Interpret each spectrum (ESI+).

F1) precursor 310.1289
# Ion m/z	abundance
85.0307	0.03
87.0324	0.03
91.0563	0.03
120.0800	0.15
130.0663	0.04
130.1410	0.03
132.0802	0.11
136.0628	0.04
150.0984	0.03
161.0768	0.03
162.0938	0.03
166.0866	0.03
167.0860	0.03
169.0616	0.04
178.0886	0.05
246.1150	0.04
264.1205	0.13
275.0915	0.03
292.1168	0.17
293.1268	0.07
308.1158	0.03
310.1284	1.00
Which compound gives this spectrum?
Best ion formula, uncertain: C15H20NO6+. tR 1.2 min.

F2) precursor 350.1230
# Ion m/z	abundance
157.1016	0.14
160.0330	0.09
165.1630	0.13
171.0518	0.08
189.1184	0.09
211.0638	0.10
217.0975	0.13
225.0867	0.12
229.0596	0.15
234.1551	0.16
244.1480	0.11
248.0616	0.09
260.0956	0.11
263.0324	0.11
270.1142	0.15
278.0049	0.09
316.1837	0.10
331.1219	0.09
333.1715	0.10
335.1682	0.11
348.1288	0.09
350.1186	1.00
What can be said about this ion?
Best ion formula, uncertain: C15H21NNaO7+. Another ion of the same compound would help confirm this. tR 1.3 min.

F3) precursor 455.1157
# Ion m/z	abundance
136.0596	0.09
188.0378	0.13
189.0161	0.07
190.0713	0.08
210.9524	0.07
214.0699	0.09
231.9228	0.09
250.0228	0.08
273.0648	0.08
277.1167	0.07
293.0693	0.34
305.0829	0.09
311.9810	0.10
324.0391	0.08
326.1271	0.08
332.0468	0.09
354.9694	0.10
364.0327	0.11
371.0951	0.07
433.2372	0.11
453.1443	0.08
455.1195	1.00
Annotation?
Best ion formula, uncertain: C18H24NaO12+. Another ion of the same compound would help confirm this. tR 1.4 min.

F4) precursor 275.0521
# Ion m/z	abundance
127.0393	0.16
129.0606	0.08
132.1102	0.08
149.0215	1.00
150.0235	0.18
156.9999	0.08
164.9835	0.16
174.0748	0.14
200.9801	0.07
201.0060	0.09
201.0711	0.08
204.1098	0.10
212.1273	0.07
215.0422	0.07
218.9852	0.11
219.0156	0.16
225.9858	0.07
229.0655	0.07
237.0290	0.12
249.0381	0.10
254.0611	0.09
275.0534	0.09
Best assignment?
Formula candidates: C10H15N2O3S2+ (65% of fragment height). tR 1.5 min.

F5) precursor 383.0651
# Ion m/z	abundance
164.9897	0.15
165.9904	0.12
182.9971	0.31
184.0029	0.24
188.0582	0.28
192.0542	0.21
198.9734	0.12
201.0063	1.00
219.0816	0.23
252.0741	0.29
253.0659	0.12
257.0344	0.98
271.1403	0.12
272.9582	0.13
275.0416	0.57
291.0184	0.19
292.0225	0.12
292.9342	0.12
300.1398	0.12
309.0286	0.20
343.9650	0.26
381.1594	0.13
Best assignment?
[M+H]+ of C17H13F3N2O3S; best candidate, uncertain: O=C1CC(Sc2nc(-c3ccccc3)cc(C(F)(F)F)n2)C2COC1O2. A better scan would help confirm this. Estimated probability 0.55. tR 1.7 min.
Assigned peaks: 291.0184 C14H6F3N2S+ loss of C3H8O3
Ranked candidates for C17H13F3N2O3S [M+H]+: O=C1CC(Sc2nc(-c3ccccc3)cc(C(F)(F)F)n2)C2COC1O2 (0.55) | something else (0.45)

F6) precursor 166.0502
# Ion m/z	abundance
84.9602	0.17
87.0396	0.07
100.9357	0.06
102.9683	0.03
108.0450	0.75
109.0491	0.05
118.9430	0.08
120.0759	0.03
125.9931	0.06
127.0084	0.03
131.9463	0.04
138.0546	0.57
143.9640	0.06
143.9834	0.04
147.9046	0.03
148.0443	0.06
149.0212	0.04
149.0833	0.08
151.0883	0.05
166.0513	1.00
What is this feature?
Best ion formula, uncertain: C8H8NO3+. The call may need more than this one scan. Estimated probability 0.77. tR 1.7 min.
Assigned peaks: 166.0513 C8H8NO3+ (precursor) | 138.0546 C7H8NO2+ loss of CO | 108.0450 C6H6NO+ loss of C2H2O2
Ranked candidates for C8H7NO3 [M+H]+: N-(1,3-benzodioxol-5-yl)formamide, O=CNc1ccc2c(c1)OCO2 (0.06) | 3-oxo-1,4-dihydropyrrolo[2,1-c][1,4]oxazine-6-carbaldehyde, O=Cc1ccc2n1CC(=O)OC2 (0.03) | 6-amino-1,3-benzodioxole-5-carbaldehyde, Nc1cc2c(cc1C=O)OCO2 (0.03) | something else (0.88)

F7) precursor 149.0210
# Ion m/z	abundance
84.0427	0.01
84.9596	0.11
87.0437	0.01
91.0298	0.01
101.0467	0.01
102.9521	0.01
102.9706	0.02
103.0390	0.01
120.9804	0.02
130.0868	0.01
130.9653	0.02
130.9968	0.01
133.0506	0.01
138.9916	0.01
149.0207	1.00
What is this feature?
No annotation. tR 1.9 min.

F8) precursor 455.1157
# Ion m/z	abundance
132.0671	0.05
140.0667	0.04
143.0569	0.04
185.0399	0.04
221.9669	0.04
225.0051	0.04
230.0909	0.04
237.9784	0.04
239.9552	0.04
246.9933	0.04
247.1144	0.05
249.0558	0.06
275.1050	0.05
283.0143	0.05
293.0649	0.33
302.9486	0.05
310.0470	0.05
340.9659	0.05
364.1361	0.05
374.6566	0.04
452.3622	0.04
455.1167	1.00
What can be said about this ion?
Best ion formula, uncertain: C18H24NaO12+. Estimated probability 0.61. tR 2.5 min.
Assigned peaks: 455.1167 C18H24NaO12+ (precursor) | 249.0558 C16H9O3+ | 246.9933 C4H7O12+ | 225.0051 C9H5O7+
Ranked candidates for C18H24O12 [M+Na]+: Griselinoside, COC(=O)C1=COC(OC2OC(CO)C(O)C(O)C2O)C2C(C(=O)OC)CC(=O)C12 (0.21) | Asperulosidic acid, CC(=O)OCC1=CC(O)C2C(C(=O)O)=COC(OC3OC(CO)C(O)C(O)C3O)C12 (0.04) | something else (0.75)

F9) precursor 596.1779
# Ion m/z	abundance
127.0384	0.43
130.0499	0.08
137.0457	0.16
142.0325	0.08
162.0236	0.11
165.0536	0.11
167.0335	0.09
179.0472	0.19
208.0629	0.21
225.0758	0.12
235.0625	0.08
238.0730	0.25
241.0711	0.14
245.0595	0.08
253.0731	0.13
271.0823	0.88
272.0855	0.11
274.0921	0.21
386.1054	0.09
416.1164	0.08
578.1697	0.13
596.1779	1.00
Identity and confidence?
Mass differences fit H2O to 578.1697. Small ions: 130.0499 C5H8NO3+. tR 2.9 min.

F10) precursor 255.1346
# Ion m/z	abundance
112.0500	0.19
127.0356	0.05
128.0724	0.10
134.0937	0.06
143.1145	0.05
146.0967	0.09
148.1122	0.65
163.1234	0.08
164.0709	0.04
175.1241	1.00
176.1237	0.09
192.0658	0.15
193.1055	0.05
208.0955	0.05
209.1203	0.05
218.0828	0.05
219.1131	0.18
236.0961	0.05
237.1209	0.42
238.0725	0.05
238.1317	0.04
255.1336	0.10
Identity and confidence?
[M+H]+ of C12H18N2O4; best candidate, uncertain: pyrraline, NC(CCCCn1c(C=O)ccc1CO)C(=O)O. Class: Carboxylic acids and derivatives. Estimated probability 0.62. tR 2.9 min.
Assigned peaks: 255.1336 C12H19N2O4+ (precursor) | 219.1131 C12H15N2O2+ loss of 2 H2O | 208.0955 C11H14NO3+ loss of CH5NO | 192.0658 C10H10NO3+ loss of C2H9NO | 175.1241 C11H15N2+ loss of CH4O4 | 164.0709 C9H10NO2+ loss of C3H9NO2 | 163.1234 C10H15N2+ loss of C2H4O4 | 148.1122 C10H14N+ | 146.0967 C10H12N+
Ranked candidates for C12H18N2O4 [M+H]+: pyrraline, NC(CCCCn1c(C=O)ccc1CO)C(=O)O (0.62) | NCCCCC(C(=O)O)n1c(C=O)ccc1CO (in silico) (0.03) | something else (0.35)

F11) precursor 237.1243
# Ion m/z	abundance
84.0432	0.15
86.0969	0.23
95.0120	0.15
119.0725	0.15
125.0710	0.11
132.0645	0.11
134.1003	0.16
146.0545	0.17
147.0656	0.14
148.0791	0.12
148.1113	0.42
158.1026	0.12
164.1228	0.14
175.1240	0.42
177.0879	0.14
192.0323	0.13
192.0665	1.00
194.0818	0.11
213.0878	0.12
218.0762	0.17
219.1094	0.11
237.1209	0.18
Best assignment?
Best ion formula, uncertain: C12H17N2O3+. Estimated probability 0.59. tR 2.9 min.
Assigned peaks: 194.0818 C10H12NO3+ loss of C2H5N | 192.0665 C10H10NO3+ loss of C2H7N | 175.1240 C11H15N2+ loss of CH2O3 | 148.1113 C10H14N+ loss of C2H3NO3 | 132.0645 C5H10NO3+ | 125.0710 C6H9N2O+ | 95.0120 C5H3O2+ | 86.0969 C5H12N+ | 84.0432 C4H6NO+

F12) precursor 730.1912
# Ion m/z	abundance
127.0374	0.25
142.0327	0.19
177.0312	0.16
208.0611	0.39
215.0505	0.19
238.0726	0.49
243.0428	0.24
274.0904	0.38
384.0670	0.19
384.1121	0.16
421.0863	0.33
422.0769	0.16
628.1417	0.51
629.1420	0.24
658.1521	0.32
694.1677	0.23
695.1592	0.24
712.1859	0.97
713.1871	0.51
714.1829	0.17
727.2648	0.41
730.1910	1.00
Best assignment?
Mass differences fit H2O to 712.1859, H2O + NH3 to 695.1592, 2 H2O to 694.1677. tR 3.0 min.

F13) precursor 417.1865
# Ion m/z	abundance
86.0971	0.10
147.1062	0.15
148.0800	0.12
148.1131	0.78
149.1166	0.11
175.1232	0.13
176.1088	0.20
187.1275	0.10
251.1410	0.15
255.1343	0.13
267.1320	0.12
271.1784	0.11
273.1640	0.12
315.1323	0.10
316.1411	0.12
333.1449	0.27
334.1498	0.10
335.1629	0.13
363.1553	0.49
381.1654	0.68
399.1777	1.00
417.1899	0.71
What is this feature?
Mass differences fit H2O to 399.1777, 2 H2O to 381.1654, 3 H2O to 363.1553, C6H10O5 to 255.1343. Small ions: 148.1131 C10H14N+, 86.0971 C5H12N+. tR 3.0 min.

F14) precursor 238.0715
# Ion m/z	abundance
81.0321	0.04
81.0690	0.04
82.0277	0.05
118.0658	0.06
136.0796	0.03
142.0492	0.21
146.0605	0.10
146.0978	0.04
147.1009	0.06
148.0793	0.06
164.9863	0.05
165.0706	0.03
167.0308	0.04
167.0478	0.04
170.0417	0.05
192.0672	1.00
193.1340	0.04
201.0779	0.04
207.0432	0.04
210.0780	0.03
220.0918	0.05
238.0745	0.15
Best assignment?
Likely formula C11H11NO5 ([M+H]+, ion C11H12NO5+). Estimated probability 0.79. tR 3.0 min.
Assigned peaks: 192.0672 C10H10NO3+ loss of CH2O2 | 146.0605 C9H8NO+ loss of C2H4O4 | 142.0492 C6H8NO3+ loss of C5H4O2 | 118.0658 C8H8N+ | 82.0277 C4H4NO+

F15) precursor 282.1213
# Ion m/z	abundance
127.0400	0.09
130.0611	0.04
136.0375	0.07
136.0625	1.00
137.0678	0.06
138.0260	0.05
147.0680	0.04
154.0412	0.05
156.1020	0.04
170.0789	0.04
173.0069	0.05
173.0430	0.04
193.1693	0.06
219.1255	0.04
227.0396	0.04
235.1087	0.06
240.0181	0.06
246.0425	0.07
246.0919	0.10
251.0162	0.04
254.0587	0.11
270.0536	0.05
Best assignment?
Mass differences fit C6H10O4 to 136.0625. tR 3.0 min.

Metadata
Organism or sample type: Mus musculus
MS platform: Bruker impact HD (Q-TOF)
Preparation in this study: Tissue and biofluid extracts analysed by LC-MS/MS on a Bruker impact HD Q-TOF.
Treatment: poly(I:C) (maternal immune stimulation)
Time: embryonic day 17.5
Material: maternal liver
Study: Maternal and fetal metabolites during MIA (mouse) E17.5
Tags: Microbiome, pregnancy, fetomaternal
